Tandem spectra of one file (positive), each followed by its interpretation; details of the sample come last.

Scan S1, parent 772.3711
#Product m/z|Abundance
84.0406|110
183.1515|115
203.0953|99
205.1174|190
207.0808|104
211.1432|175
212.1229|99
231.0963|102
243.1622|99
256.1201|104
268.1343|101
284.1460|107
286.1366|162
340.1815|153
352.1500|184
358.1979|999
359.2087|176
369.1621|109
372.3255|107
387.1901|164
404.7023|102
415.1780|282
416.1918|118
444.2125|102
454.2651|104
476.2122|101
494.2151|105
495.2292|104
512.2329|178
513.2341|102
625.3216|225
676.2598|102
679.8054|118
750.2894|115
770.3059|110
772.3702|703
Likely formula C33H53N7O14 ([M+H]+, ion C33H54N7O14+). Likely class: Polypeptides. A better scan would help confirm this. Eluted at 3.2 min.
Fragment ions: 207.0808 C15H11O+; 211.1432 C11H19N2O2+; 372.3255 C25H42NO+; 444.2125 C23H30N3O6+; 772.3702 C33H54N7O14+ precursor

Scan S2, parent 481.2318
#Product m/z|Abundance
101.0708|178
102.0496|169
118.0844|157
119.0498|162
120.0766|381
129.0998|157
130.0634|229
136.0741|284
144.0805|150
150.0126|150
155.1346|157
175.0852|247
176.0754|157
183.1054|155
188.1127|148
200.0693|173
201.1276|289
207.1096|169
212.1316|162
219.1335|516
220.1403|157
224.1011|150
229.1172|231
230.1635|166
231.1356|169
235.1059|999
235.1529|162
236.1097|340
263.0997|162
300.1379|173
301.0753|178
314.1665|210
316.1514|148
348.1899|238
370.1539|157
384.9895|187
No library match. No confident formula. Fragments with one fitting formula: 144.0805 C10H10N+, 101.0708 C4H9N2O+. Eluted at 3.5 min.

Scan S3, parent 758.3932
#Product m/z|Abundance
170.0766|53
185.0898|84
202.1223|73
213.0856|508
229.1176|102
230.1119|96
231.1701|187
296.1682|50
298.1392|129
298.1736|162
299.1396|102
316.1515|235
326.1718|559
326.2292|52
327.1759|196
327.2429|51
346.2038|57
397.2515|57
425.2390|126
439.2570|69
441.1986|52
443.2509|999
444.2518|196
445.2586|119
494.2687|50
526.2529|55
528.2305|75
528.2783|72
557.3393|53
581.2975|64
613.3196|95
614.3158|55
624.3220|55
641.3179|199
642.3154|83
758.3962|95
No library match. No confident formula. Eluted at 3.9 min.

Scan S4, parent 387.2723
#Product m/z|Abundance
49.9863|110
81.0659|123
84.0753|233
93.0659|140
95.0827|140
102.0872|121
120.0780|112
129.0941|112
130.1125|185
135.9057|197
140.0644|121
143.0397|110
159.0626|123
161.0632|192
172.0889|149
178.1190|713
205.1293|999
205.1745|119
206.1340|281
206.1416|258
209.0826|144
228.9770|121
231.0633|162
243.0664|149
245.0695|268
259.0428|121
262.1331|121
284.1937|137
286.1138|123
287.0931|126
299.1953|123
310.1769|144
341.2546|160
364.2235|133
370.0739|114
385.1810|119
Composition C20H36N4NaO2+; not identified further. A better scan would help confirm this. Much of the strong signal is not assigned to this ion. Eluted at 4.0 min.

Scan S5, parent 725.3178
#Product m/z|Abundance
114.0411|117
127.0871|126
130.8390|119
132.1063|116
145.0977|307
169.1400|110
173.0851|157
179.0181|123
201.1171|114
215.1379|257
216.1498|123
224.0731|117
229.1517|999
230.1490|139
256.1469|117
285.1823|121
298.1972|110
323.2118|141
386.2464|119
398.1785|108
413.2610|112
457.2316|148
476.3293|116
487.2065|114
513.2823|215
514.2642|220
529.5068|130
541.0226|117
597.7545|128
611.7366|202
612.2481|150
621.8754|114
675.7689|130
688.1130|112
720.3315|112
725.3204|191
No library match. No confident formula. Fragments with one fitting formula: 127.0871 C6H11N2O+. Eluted at 4.2 min.

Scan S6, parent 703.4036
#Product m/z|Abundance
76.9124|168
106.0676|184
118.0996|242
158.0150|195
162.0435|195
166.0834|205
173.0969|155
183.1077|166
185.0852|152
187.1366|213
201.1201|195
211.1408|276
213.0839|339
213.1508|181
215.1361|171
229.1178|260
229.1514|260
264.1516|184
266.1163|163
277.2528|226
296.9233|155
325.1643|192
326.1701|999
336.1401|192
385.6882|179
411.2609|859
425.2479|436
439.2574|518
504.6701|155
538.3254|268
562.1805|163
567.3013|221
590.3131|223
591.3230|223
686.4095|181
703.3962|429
Likely formula C35H54N6O9 ([M+H]+, ion C35H55N6O9+). A better scan would help confirm this. Eluted at 4.4 min.
Fragment ions: 173.0969 C12H13O+; 183.1077 C4H15N4O4+; 211.1408 C6H19N4O4+; 266.1163 C17H16NO2+; 277.2528 C19H33O+; 326.1701 C15H24N3O5+; 590.3131 C29H44N5O8+ (C6H11NO lost); 703.3962 C35H55N6O9+ precursor

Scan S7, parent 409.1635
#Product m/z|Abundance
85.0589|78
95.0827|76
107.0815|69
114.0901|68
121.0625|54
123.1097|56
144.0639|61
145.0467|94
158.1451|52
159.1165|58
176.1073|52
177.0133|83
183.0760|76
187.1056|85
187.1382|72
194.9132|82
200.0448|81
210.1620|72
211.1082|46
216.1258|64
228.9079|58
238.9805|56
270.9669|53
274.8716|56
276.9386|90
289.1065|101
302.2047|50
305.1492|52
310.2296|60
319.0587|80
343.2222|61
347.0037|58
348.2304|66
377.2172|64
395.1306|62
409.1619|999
Best ion formula, uncertain: C22H26NaO6+. A better scan would help confirm this. Eluted at 5.6 min.

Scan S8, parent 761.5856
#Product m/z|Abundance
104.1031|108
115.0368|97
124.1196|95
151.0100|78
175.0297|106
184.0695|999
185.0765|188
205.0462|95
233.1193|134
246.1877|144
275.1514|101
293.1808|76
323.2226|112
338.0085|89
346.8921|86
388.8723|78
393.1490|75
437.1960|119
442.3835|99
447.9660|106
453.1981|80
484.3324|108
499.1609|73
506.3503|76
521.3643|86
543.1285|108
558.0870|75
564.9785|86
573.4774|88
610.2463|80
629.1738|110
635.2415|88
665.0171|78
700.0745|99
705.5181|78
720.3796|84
Best ion formula, uncertain: C41H82N2O8P+. A better scan would help confirm this. Eluted at 6.0 min.

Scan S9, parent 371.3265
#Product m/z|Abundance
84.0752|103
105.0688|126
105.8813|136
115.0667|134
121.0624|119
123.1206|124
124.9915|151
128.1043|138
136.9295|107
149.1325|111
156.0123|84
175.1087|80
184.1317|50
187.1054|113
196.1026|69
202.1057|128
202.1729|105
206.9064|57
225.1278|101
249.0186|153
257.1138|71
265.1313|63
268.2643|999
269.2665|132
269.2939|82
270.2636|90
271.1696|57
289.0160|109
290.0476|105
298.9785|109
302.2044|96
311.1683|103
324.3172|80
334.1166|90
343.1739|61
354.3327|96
Best ion formula, uncertain: C21H43N2O3+. Much of the strong signal is not assigned to this ion. Eluted at 6.1 min.

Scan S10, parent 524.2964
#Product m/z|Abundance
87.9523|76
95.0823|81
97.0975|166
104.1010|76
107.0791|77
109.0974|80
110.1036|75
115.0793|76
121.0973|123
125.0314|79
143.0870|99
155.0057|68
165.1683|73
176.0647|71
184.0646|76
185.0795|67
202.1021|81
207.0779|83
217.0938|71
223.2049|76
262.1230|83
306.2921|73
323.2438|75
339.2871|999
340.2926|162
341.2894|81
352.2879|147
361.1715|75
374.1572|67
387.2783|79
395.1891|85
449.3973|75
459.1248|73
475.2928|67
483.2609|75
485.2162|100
Best ion formula, uncertain: C24H47NO9P+. Likely class: Glycerophospholipids. Eluted at 6.7 min.
Fragment ions: 185.0795 C9H13O4+; 207.0779 C8H16O4P+; 223.2049 C15H27O+; 262.1230 C18H16NO+; 339.2871 C21H39O3+ (C3H8NO6P lost); 374.1572 C13H29NO9P+ (C11H18 lost)

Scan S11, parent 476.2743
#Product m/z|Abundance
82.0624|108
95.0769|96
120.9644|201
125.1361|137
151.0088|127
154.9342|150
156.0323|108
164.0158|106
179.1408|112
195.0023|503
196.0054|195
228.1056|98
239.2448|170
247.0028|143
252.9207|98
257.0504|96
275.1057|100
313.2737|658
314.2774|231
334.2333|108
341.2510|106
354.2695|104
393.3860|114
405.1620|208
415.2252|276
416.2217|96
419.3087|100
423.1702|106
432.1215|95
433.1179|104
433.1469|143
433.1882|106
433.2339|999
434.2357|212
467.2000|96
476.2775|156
Tentatively the lipid LPE 16:0 (C21H44NO7P, [M+Na]+). Eluted at 6.7 min.

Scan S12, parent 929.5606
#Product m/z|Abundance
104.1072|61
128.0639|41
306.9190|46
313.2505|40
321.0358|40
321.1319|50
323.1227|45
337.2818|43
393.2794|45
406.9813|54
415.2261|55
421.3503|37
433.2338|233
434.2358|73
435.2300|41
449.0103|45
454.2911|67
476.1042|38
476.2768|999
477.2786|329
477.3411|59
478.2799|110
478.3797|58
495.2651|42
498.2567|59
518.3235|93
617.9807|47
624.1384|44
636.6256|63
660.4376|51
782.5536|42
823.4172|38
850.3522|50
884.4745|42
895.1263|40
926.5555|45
Best ion formula, uncertain: C42H88N2NaO14P2+. Another ion of the same compound would help confirm this. Eluted at 6.7 min.
Fragment ions: 104.1072 C5H14NO+; 636.6256 C41H82NO3+

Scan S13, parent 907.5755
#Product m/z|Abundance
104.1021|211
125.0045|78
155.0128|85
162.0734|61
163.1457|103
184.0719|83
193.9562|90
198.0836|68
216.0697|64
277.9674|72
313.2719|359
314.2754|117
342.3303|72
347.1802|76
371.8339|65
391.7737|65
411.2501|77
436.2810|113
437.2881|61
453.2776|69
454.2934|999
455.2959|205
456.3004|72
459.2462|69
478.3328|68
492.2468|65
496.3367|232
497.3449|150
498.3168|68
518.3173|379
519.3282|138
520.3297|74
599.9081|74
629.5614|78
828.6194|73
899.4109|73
Best ion formula, uncertain: C42H89N2O14P2+. A better scan would help confirm this. Eluted at 6.7 min.
Fragment ions: 277.9674 C7H5NO9P+; 313.2719 C19H37O3+

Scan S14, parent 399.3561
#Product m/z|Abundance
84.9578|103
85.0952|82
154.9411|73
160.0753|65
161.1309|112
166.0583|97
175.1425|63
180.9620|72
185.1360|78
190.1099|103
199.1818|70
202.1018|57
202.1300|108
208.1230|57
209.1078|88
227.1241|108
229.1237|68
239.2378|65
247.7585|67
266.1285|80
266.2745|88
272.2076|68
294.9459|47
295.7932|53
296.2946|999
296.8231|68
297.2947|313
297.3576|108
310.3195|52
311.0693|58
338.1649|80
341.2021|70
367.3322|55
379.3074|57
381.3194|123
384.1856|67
Best ion formula, uncertain: C23H47N2O3+. Eluted at 6.7 min.
Possible structures for C23H46N2O3 [M+H]+ (probability): pendecamaine, CCCCCCCCCCCCCCCC(=O)NCCC[N+](C)(C)CC(=O)[O-] 0.47; not listed 0.53
Fragment ions: 161.1309 C12H17+; 175.1425 C8H19N2O2+; 239.2378 C16H31O+ (C7H16N2O2 lost); 296.2946 C19H38NO+ (C4H9NO2 lost); 367.3322 C22H43N2O2+ (CH4O lost)

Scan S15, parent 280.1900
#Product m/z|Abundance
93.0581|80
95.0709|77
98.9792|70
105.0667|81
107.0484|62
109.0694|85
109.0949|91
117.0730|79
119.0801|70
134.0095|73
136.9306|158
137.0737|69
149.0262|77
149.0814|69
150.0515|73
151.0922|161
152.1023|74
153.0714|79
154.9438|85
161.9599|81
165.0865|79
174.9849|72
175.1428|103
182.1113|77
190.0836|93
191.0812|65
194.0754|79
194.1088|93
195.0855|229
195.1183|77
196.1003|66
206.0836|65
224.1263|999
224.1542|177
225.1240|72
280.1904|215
Best ion formula, uncertain: C16H26NO3+. Eluted at 6.8 min.
Possible structures for C16H25NO3 [M+H]+ (probability): Axomadol, COc1cccc(C2(O)CC(O)CCC2CN(C)C)c1 0.22; not listed 0.78
Fragment ions: 107.0484 C7H7O+ (C9H19NO2 lost); 224.1263 C12H18NO3+ (C4H8 lost); 280.1904 C16H26NO3+ precursor

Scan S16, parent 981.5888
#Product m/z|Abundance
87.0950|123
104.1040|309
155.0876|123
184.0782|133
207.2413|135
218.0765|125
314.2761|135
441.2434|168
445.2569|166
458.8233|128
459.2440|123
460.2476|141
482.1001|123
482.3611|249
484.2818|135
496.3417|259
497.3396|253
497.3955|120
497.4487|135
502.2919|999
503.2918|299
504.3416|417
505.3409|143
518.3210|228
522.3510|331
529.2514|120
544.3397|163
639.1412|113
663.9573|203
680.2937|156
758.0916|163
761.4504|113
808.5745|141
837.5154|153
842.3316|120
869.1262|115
Tentatively the lipid LPE 18:1 (C23H46NO7P, [2M+Na]+). Another ion of the same compound would help confirm this. Eluted at 6.9 min.

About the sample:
Organism listed for the study: Homo sapiens
Acquired on: maXis
Study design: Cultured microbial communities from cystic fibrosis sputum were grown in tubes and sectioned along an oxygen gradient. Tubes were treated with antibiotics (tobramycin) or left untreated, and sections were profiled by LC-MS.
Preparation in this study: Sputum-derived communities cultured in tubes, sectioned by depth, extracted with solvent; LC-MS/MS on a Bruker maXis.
Sample: treatment: tobramycin; material: sputum culture section
Study: 3D WinCF Tubes
